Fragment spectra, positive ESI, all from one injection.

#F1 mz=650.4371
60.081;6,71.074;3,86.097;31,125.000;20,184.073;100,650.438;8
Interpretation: Probably PC 25:1;O, C33H65NO9P, as [M]+. Elutes at 3.1 min.
Fragment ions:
60.081: C3H10N+
86.097: C5H12N+
125.000: C2H6O4P+
184.073: C5H15NO4P+
650.438: C33H65NO9P+ (precursor)

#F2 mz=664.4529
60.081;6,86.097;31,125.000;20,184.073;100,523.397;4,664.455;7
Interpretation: Probably PC 26:1;O, C34H66NO9P, as [M+H]+. Elutes at 3.1 min.
Fragment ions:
60.081: C3H10N+
86.097: C5H12N+
125.000: C2H6O4P+
184.073: C5H15NO4P+
664.455: C34H67NO9P+ (precursor)

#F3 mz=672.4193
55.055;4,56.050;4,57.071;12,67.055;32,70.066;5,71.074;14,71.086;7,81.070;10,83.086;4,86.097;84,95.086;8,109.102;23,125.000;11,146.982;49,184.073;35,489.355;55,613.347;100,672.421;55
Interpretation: A weak lead: PC 25:1;O, C33H64NO9P, [M+Na]+. Elutes at 3.1 min.
Fragment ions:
57.071: C4H9+
67.055: C5H7+
70.066: C4H8N+
71.086: C5H11+
81.070: C6H9+
83.086: C6H11+
86.097: C5H12N+
95.086: C7H11+
109.102: C8H13+
146.982: C2H5NaO4P+
489.355: C28H50NaO5+
613.347: C30H55NaO9P+ (C3H9N lost)
672.421: C33H64NNaO9P+ (precursor)

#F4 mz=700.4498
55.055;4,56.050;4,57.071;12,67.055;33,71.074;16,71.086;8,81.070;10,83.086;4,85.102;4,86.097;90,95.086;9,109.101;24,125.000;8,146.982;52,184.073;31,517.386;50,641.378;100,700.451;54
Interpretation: Probably PC 27:1;O, C35H68NO9P, as [M+Na]+. Elutes at 3.2 min.
Fragment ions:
55.055: C4H7+
56.050: C3H6N+
57.071: C4H9+
67.055: C5H7+
71.086: C5H11+
81.070: C6H9+
85.102: C6H13+
86.097: C5H12N+
95.086: C7H11+
109.101: C8H13+
146.982: C2H5NaO4P+
517.386: C30H54NaO5+
641.378: C32H59NaO9P+ (C3H9N lost)
700.451: C35H68NNaO9P+ (precursor)

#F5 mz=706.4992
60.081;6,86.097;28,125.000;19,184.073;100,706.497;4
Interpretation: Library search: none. Candidate ion formulas, none certain: C37H73NO9P+ (96% of fragment height). If right, neutral C37H72NO9P, [M+H]+. If C37H73NO9P+: main product ions: 184.073 C5H15NO4P+, 125.000 C2H6O4P+, 86.097 C5H12N+, 60.081 C3H10N+. Elutes at 3.2 min.

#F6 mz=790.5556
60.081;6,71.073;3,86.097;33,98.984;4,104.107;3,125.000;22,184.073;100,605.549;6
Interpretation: A weak lead: PC 34:2;O2, C42H80NO10P, [M+H]+. Elutes at 3.2 min.
Fragment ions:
60.081: C3H10N+
86.097: C5H12N+
125.000: C2H6O4P+
184.073: C5H15NO4P+
605.549: C39H73O4+

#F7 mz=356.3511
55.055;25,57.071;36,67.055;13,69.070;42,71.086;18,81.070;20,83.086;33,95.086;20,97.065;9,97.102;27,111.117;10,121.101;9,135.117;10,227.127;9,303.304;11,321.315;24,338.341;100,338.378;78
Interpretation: The ion is C22H46NO2+. Elutes at 3.2 min.
Fragment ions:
55.055: C4H7+
57.071: C4H9+
67.055: C5H7+
69.070: C5H9+
71.086: C5H11+
81.070: C6H9+
83.086: C6H11+
95.086: C7H11+
97.065: C6H9O+
97.102: C7H13+
111.117: C8H15+
121.101: C9H13+
135.117: C10H15+
303.304: C22H39+ (2 H2O + NH3 lost)
321.315: C22H41O+ (H2O + NH3 lost)

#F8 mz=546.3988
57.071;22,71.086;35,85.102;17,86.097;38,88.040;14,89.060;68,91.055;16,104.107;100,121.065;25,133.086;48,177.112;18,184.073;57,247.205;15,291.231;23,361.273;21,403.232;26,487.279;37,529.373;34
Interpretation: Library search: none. No formula scored well. Mass differences fit NH3 to 529.373. By mass alone: 104.107 C5H14NO+, 91.055 C7H7+, 89.060 C4H9O2+, 88.040 C3H6NO2+, 86.097 C5H12N+, 85.102 C6H13+, 71.086 C5H11+, 57.071 C4H9+. Elutes at 3.0 min.

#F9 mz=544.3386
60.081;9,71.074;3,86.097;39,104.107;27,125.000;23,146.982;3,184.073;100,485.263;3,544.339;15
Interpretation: A weak lead: LPC 20:4, C28H50NO7P, [M+H]+. Elutes at 3.2 min.
Fragment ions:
60.081: C3H10N+
86.097: C5H12N+
104.107: C5H14NO+
125.000: C2H6O4P+
184.073: C5H15NO4P+
544.339: C28H51NO7P+ (precursor)

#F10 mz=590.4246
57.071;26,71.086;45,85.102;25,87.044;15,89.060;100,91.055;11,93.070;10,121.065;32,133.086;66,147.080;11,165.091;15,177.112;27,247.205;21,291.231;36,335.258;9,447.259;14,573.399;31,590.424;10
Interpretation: Tentatively CCCCCCCCCc1ccc(OCCOCCOCCOCCOCCOCCOCCOCCO)cc1 or a related isomer (C31H56O9, [M+NH4]+). Class: Phenol ethers. Elutes at 3.0 min.
Fragment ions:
57.071: C4H9+
71.086: C5H11+
85.102: C6H13+
87.044: C4H7O2+
91.055: C7H7+
93.070: C7H9+
121.065: C8H9O+
147.080: C10H11O+
165.091: C10H13O2+
247.205: C17H27O+
291.231: C19H31O2+
447.259: C22H39O9+
573.399: C31H57O9+ (NH3 lost)
590.424: C31H60NO9+ (precursor)
Chance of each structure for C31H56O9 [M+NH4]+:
0.30 CCCCCCCCCc1ccc(OCCOCCOCCOCCOCCOCCOCCOCCO)cc1
0.20 CCCCCCC(C)(C)c1ccc(OCCOCCOCCOCCOCCOCCOCCOCCO)cc1
0.50 none of these

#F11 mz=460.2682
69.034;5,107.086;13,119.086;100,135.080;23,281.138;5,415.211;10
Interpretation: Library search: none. Candidate ion formulas, none certain: C26H38NO6+ (100% of fragment height). If C26H38NO6+: fragment formulas: 415.211 C24H31O6+, 281.138 C15H21O5+, 135.080 C9H11O+, 119.086 C9H11+, 107.086 C8H11+, 69.034 C4H5O+. Mass differences fit C2H7N to 415.211. Elutes at 3.1 min.

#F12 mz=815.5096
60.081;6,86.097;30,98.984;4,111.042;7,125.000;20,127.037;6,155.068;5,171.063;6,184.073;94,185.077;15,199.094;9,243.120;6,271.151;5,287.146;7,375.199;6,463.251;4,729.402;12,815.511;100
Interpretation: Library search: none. No formula scored well. By mass alone: 86.097 C5H12N+, 60.081 C3H10N+. Elutes at 3.0 min.

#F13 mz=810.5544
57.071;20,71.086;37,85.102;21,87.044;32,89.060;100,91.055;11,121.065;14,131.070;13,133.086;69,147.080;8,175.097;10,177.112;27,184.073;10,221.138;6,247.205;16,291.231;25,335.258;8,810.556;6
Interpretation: [M+NH4]+ of C41H76O14, probably CCCCCCCCCc1ccc(OCCOCCOCCOCCOCCOCCOCCOCCOCCOCCOCCOCCOCCO)cc1. Elutes at 3.0 min.
Fragment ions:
57.071: C4H9+ from *CCCC
71.086: C5H11+ from *CCCCC
85.102: C6H13+ from *CCCCCC
87.044: C4H7O2+
89.060: C4H9O2+ from *CCOCCO
91.055: C7H7+ benzyl/tropylium
121.065: C8H9O+
131.070: C6H11O3+
133.086: C6H13O3+ from *CCOCCOCCO
147.080: C10H11O+
175.097: C8H15O4+
177.112: C8H17O4+ from *CCOCCOCCOCCO
221.138: C10H21O5+ from *CCOCCOCCOCCOCCO
247.205: C17H27O+ from *CCOc1ccc(CCCCCCCCC)cc1
291.231: C19H31O2+ from *CCOCCOc1ccc(CCCCCCCCC)cc1
335.258: C21H35O3+ from *CCOCCOCCOc1ccc(CCCCCCCCC)cc1
810.556: C41H80NO14+ (precursor)
Chance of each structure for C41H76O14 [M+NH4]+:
0.78 CCCCCCCCCc1ccc(OCCOCCOCCOCCOCCOCCOCCOCCOCCOCCOCCOCCOCCO)cc1
0.22 none of these

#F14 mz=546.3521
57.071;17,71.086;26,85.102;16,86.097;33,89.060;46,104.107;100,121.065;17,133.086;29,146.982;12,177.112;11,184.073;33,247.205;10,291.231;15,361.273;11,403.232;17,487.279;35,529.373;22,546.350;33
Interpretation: A weak lead: LPC 18:0, C26H54NO7P, [M+Na]+. Elutes at 3.0 min.
Fragment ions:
57.071: C4H9+
71.086: C5H11+
85.102: C6H13+
86.097: C5H12N+
104.107: C5H14NO+
121.065: C8H9O+
146.982: C2H5NaO4P+
247.205: C15H28NaO+
487.279: C23H45NaO7P+ (C3H9N lost)
546.350: C26H54NNaO7P+ (precursor)

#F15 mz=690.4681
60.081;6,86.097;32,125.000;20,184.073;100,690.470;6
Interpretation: Ion formula probably C36H69NO9P+. Another ion of the same compound would help confirm this. Elutes at 3.2 min.
Fragment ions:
60.081: C3H10N+
86.097: C5H12N+
125.000: C2H6O4P+
184.073: C5H15NO4P+
690.470: C36H69NO9P+ (precursor)

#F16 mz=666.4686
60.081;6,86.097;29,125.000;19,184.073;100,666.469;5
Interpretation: A weak lead: PC 26:0;O, C34H68NO9P, [M+H]+. Elutes at 3.1 min.
Fragment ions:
60.081: C3H10N+
86.097: C5H12N+
125.000: C2H6O4P+
184.073: C5H15NO4P+
666.469: C34H69NO9P+ (precursor)

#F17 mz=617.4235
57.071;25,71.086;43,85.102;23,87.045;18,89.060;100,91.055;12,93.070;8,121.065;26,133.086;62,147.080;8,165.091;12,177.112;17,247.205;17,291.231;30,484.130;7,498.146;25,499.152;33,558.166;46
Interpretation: [M+H]+ of C33H60O10, probably Nonoxynol-9, CCCCCCCCCc1ccc(OCCOCCOCCOCCOCCOCCOCCOCCOCCO)cc1. Class: Phenol ethers. Elutes at 3.0 min.
Fragment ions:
57.071: C4H9+ from *CCCC
71.086: C5H11+ from *CCCCC
85.102: C6H13+ from *CCCCCC
87.045: C4H7O2+
89.060: C4H9O2+ from *CCOCCO
91.055: C7H7+ benzyl/tropylium
93.070: C7H9+
121.065: C8H9O+
133.086: C6H13O3+ from *CCOCCOCCO
147.080: C10H11O+
165.091: C10H13O2+
177.112: C8H17O4+ from *CCOCCOCCOCCO
247.205: C17H27O+ from *CCOc1ccc(CCCCCCCCC)cc1
291.231: C19H31O2+ from *CCOCCOc1ccc(CCCCCCCCC)cc1
Chance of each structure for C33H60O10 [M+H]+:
0.72 Nonoxynol-9, CCCCCCCCCc1ccc(OCCOCCOCCOCCOCCOCCOCCOCCOCCO)cc1
0.04 CCC(C)CC(C)(CC)c1ccc(OCCOCCOCCOCCOCCOCCOCCOCCOCCO)cc1
0.24 none of these

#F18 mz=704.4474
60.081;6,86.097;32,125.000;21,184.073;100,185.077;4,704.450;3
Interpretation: A weak lead: PC 28:3;O2, C36H66NO10P, [M+H]+. Elutes at 3.1 min.
Fragment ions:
60.081: C3H10N+
86.097: C5H12N+
125.000: C2H6O4P+
184.073: C5H15NO4P+
704.450: C36H67NO10P+ (precursor)

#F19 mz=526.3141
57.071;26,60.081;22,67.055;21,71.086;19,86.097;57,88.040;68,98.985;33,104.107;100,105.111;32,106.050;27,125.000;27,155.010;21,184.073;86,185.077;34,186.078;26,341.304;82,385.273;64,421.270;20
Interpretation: A weak lead: LPS 18:0, C24H48NO9P, [M+H]+. Elutes at 3.0 min.
Fragment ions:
57.071: C4H9+
60.081: C3H10N+
67.055: C5H7+
71.086: C5H11+
86.097: C5H12N+
88.040: C3H6NO2+
98.985: H4O4P+
104.107: C5H14NO+
106.050: C3H8NO3+
125.000: C2H6O4P+
155.010: C3H8O5P+
184.073: C5H15NO4P+
341.304: C21H41O3+
385.273: C18H42O6P+
421.270: C21H42O6P+

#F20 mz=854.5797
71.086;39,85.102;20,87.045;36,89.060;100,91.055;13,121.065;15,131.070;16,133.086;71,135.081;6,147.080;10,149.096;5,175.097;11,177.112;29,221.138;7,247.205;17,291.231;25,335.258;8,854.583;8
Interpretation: Tentatively CCCCCCCCCc1ccc(OCCOCCOCCOCCOCCOCCOCCOCCOCCOCCOCCOCCOCCOCCO)cc1 or a related isomer (C43H80O15, [M+NH4]+). Elutes at 3.0 min.
Fragment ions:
71.086: C5H11+
85.102: C6H13+
87.045: C4H7O2+
89.060: C4H9O2+
91.055: C7H7+
121.065: C8H9O+
131.070: C6H11O3+
133.086: C6H13O3+
135.081: C9H11O+
147.080: C10H11O+
149.096: C10H13O+
175.097: C8H15O4+
177.112: C8H17O4+
221.138: C10H21O5+
247.205: C17H27O+
291.231: C19H31O2+
335.258: C21H35O3+
854.583: C43H84NO15+ (precursor)
Chance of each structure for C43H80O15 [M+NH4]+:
0.33 CCCCCCCCCc1ccc(OCCOCCOCCOCCOCCOCCOCCOCCOCCOCCOCCOCCOCCOCCO)cc1
0.06 CCC(C)CCC(CC)c1ccc(OCCOCCOCCOCCOCCOCCOCCOCCOCCOCCOCCOCCOCCOCCO)cc1
0.04 CCCCCCC(C)(C)c1ccc(OCCOCCOCCOCCOCCOCCOCCOCCOCCOCCOCCOCCOCCOCCO)cc1
0.57 none of these

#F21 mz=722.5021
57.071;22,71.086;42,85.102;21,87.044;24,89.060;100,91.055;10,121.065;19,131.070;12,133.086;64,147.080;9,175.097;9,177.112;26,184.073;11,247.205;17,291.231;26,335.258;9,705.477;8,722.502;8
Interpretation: Tentatively CCCCCCCCCc1ccc(OCCOCCOCCOCCOCCOCCOCCOCCOCCOCCOCCO)cc1 or a related isomer (C37H68O12, [M+NH4]+). Class: Phenol ethers. Elutes at 3.0 min.
Fragment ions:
57.071: C4H9+
71.086: C5H11+
85.102: C6H13+
87.044: C4H7O2+
89.060: C4H9O2+
91.055: C7H7+
121.065: C8H9O+
131.070: C6H11O3+
133.086: C6H13O3+
147.080: C10H11O+
175.097: C8H15O4+
177.112: C8H17O4+
184.073: C9H12O4+•
247.205: C17H27O+
291.231: C19H31O2+
335.258: C21H35O3+
705.477: C37H69O12+ (NH3 lost)
722.502: C37H72NO12+ (precursor)
Chance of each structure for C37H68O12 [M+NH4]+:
0.37 CCCCCCCCCc1ccc(OCCOCCOCCOCCOCCOCCOCCOCCOCCOCCOCCO)cc1
0.11 CCCCCCC(C)(C)c1ccc(OCCOCCOCCOCCOCCOCCOCCOCCOCCOCCOCCO)cc1
0.06 CCC(C)CCC(CC)c1ccc(OCCOCCOCCOCCOCCOCCOCCOCCOCCOCCOCCO)cc1
0.46 none of these

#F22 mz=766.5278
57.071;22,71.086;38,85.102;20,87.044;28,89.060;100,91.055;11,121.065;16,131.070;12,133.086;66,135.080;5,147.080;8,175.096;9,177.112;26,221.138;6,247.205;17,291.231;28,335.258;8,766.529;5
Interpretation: Tentatively CCCCCCCCCc1ccc(OCCOCCOCCOCCOCCOCCOCCOCCOCCOCCOCCOCCO)cc1 or a related isomer (C39H72O13, [M+NH4]+). Elutes at 3.0 min.
Fragment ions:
57.071: C4H9+
71.086: C5H11+
85.102: C6H13+
87.044: C4H7O2+
89.060: C4H9O2+
91.055: C7H7+
121.065: C8H9O+
131.070: C6H11O3+
133.086: C6H13O3+
135.080: C9H11O+
147.080: C10H11O+
175.096: C8H15O4+
177.112: C8H17O4+
247.205: C17H27O+
291.231: C19H31O2+
335.258: C21H35O3+
766.529: C39H76NO13+ (precursor)
Chance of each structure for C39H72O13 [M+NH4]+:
0.33 CCCCCCCCCc1ccc(OCCOCCOCCOCCOCCOCCOCCOCCOCCOCCOCCOCCO)cc1
0.04 CCCCCCC(C)(C)c1ccc(OCCOCCOCCOCCOCCOCCOCCOCCOCCOCCOCCOCCO)cc1
0.63 none of these

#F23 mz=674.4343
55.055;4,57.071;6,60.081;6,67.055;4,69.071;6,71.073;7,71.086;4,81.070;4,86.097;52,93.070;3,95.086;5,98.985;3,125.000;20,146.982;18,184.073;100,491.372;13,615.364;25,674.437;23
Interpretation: Ion formula probably C35H65NO9P+. A better scan would help confirm this. Elutes at 3.1 min.
Fragment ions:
57.071: C4H9+
60.081: C3H10N+
67.055: C5H7+
69.071: C5H9+
71.086: C5H11+
81.070: C6H9+
86.097: C5H12N+
95.086: C7H11+
125.000: C2H6O4P+
184.073: C5H15NO4P+
491.372: C30H51O5+
674.437: C35H65NO9P+ (precursor)

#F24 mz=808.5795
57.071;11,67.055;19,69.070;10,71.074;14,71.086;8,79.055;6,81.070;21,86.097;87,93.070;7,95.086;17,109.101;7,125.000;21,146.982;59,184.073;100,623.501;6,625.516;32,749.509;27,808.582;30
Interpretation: Ion formula probably C44H84NNaO8P+. Class: Glycerophospholipids. Elutes at 3.2 min.
Fragment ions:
57.071: C4H9+
67.055: C5H7+
69.070: C5H9+
71.086: C5H11+
79.055: C6H7+
81.070: C6H9+
86.097: C5H12N+
93.070: C7H9+
95.086: C7H11+
109.101: C8H13+
146.982: C2H5NaO4P+
749.509: C41H75NaO8P+ (C3H9N lost)
808.582: C44H84NNaO8P+ (precursor)

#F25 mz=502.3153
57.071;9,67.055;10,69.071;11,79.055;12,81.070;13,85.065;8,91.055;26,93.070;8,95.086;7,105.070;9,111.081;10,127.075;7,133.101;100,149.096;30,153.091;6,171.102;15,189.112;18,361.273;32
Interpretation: [M+NH4]+ of C29H40O6, probably CCCc1ccc(C2OC(C(O)CO)C3OC(c4ccc(CCC)cc4)OC(CCC)C3O2)cc1. Elutes at 3.2 min.
Fragment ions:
57.071: C4H9+
67.055: C5H7+
69.071: C5H9+
79.055: C6H7+
81.070: C6H9+
85.065: C5H9O+
91.055: C7H7+ benzyl/tropylium
93.070: C7H9+
95.086: C7H11+
105.070: C8H9+
111.081: C7H11O+
127.075: C7H11O2+
133.101: C10H13+
149.096: C10H13O+
153.091: C9H13O2+
171.102: C9H15O3+
189.112: C9H17O4+
361.273: C23H37O3+
Chance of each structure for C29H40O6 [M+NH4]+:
0.73 CCCc1ccc(C2OC(C(O)CO)C3OC(c4ccc(CCC)cc4)OC(CCC)C3O2)cc1
0.27 none of these

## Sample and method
Sample origin: Golden Syrian hamster
Mass spectrometer: Q Exactive Plus
Study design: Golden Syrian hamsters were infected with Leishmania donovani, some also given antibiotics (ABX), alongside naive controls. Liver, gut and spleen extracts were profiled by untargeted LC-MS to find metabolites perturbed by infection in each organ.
Material: liver
Health: uninfected
Treatment: no antibiotics
Method: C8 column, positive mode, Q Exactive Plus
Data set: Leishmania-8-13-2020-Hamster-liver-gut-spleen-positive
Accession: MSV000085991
